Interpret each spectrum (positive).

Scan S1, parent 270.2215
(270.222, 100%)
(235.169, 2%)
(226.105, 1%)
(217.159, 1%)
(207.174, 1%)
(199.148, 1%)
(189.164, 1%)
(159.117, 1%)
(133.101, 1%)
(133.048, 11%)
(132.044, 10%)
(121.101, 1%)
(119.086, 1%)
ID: By mass alone: 159.117 C12H15+, 133.101 C10H13+, 121.101 C9H13+, 119.086 C9H11+. Retention 8.1 min.

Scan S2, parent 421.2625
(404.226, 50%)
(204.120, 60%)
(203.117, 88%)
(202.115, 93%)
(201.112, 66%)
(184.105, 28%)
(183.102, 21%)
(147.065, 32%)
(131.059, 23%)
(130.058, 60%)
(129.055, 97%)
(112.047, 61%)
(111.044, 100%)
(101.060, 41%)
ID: Composition C20H38NO8+; not identified further. The selected precursor is its M+1 isotope peak. Retention 9.6 min.

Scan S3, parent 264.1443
(247.118, 9%) C11H19O6+ loss of NH3
(161.081, 100%) C7H13O4+
(147.065, 9%) C6H11O4+
(143.070, 89%) C7H11O3+
(129.055, 30%)
(115.075, 34%) C6H11O2+
(111.044, 63%) C6H7O2+
(101.060, 54%) C5H9O2+
(97.065, 6%) C6H9O+
(87.044, 8%) C4H7O2+
(83.049, 8%) C5H7O+
ID: Composition C11H22NO6+; not identified further. A better scan would help confirm this. (p = 0.98). Retention 5.8 min.

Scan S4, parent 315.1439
(298.202, 29%)
(271.171, 37%)
(201.112, 100%) C10H17O4+
(183.102, 24%) C10H15O3+
(174.113, 23%)
(170.118, 28%)
(156.102, 38%)
(147.065, 54%) C6H11O4+
(139.075, 31%) C8H11O2+
(129.055, 92%)
(111.044, 89%) C6H7O2+
(107.086, 18%) C8H11+
(101.060, 56%) C5H9O2+
(83.049, 18%) C5H7O+
ID: Best ion formula, uncertain: C15H23O7+. (p = 0.81). Retention 6.2 min.

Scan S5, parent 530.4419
(481.390, 43%) C29H53O5+ loss of CH7NO
(466.389, 21%) C28H52NO4+ loss of C2H8O2
(449.363, 43%) C28H49O4+ loss of C2H11NO2
(263.237, 38%) C18H31O+
(245.227, 44%) C18H29+
(137.096, 100%) C9H13O+
(121.101, 46%) C9H13+
(119.086, 88%) C9H11+
(109.101, 43%) C8H13+
(97.101, 23%) C7H13+
(95.086, 74%) C7H11+
(93.070, 51%) C7H9+
(83.086, 32%) C6H11+
(81.070, 43%) C6H9+
ID: Best ion formula, uncertain: C30H60NO6+. (p = 0.88). Retention 12.7 min.

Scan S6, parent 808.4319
(573.291, 13%) C28H45O12+
(401.217, 10%) C20H33O8+
(373.186, 29%) C18H29O8+
(245.139, 9%) C12H21O5+
(227.128, 6%) C12H19O4+
(201.112, 64%) C10H17O4+
(183.102, 19%) C10H15O3+
(173.081, 100%) C8H13O4+
(155.070, 34%) C8H11O3+
(147.065, 25%) C6H11O4+
(129.055, 47%)
(111.044, 49%) C6H7O2+
(101.060, 23%) C5H9O2+
(83.049, 8%) C5H7O+
ID: Likely formula C38H62O17 ([M+NH4]+, ion C38H66NO17+). (p = 0.79). Retention 9.7 min.

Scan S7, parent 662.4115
(401.217, 8%) C20H33O8+
(329.160, 16%) C16H25O7+
(244.190, 7%) C13H26NO3+
(226.180, 76%) C13H24NO2+
(208.170, 5%) C13H22NO+
(201.112, 100%) C10H17O4+
(183.102, 12%) C10H15O3+
(180.175, 9%) C12H22N+
(147.065, 38%) C6H11O4+
(129.055, 45%)
(111.044, 32%) C6H7O2+
(101.060, 14%) C5H9O2+
ID: Best ion formula, uncertain: C33H60NO12+. (p = 0.59). Retention 7.5 min.

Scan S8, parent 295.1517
(295.152, 100%) precursor
(277.144, 5%)
(259.133, 2%)
(249.149, 11%)
(231.138, 5%)
(203.107, 2%) C13H15O2+ loss of CH9NaO3
(175.112, 2%) C12H15O+
(149.096, 2%) C10H13O+
(131.086, 2%) C10H11+
(121.101, 2%) C9H13+
(119.085, 2%) C9H11+
(107.086, 3%) C8H11+
(95.049, 2%) C6H7O+
(93.070, 2%) C7H9+
ID: Composition C14H24NaO5+; not identified further. This ion alone may not settle the call. (p = 0.98). Retention 8.0 min.

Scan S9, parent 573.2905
(373.186, 30%) C18H29O8+
(227.128, 13%) C12H19O4+
(201.112, 28%) C10H17O4+
(183.102, 13%) C10H15O3+
(173.081, 100%) C8H13O4+
(155.070, 62%) C8H11O3+
(147.065, 21%) C6H11O4+
(129.055, 43%)
(111.044, 60%) C6H7O2+
(101.060, 27%) C5H9O2+
(83.049, 13%) C5H7O+
ID: Best ion formula, uncertain: C28H45O12+. This ion alone may not settle the call. (p = 0.76). Retention 8.9 min.

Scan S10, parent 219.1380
(219.138, 60%) precursor
(201.091, 5%)
(191.107, 9%) C12H15O2+ loss of C2H4
(177.091, 100%) C11H13O2+ loss of C3H6
(164.083, 25%) C10H12O2+•
(163.076, 17%) C10H11O2+ loss of C4H8
(149.096, 5%) C10H13O+ loss of C4H6O
(149.060, 4%) C9H9O2+ loss of C5H10
(147.065, 40%)
(129.055, 53%)
(121.065, 6%) C8H9O+ loss of C6H10O
(111.044, 46%) C6H7O2+
(101.060, 53%) C5H9O2+
(83.049, 8%) C5H7O+
ID: Likely formula C14H18O2 ([M+H]+, ion C14H19O2+). (p = 0.86). Retention 7.0 min.

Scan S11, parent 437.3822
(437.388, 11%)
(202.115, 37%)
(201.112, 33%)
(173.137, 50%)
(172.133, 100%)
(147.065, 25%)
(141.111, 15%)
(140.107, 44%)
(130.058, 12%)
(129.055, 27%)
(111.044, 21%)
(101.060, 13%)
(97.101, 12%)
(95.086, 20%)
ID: Likely formula C27H49NO3 ([M+H]+, ion C27H50NO3+). The selected precursor is its M+1 isotope peak. (p = 0.72). Retention 12.0 min.

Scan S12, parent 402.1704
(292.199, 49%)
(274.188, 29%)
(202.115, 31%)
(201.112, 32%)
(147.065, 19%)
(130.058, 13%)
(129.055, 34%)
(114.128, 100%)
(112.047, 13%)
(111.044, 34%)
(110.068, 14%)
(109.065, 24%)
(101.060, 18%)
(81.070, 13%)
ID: By mass alone: 147.065 C6H11O4+, 114.128 C7H16N+, 111.044 C6H7O2+, 109.065 C7H9O+, 101.060 C5H9O2+, 81.070 C6H9+. Retention 9.0 min.

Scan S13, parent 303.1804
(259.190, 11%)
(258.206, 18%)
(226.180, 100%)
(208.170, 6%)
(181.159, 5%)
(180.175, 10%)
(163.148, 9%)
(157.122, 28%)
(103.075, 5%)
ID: Composition C15H27O6+; not identified further. This ion alone may not settle the call. Some main peaks are unassigned, so the spectrum may be mixed. Retention 9.2 min.

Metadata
Source given for the study: environmental samples
Instrument: Q Exactive
Study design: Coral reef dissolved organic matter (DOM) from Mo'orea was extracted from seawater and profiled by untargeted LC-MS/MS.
Material: seawater DOM (PPL extract)
Setting: coral reef, Mo'orea
Method: Q Exactive LC-MS/MS, PPL extract
Study: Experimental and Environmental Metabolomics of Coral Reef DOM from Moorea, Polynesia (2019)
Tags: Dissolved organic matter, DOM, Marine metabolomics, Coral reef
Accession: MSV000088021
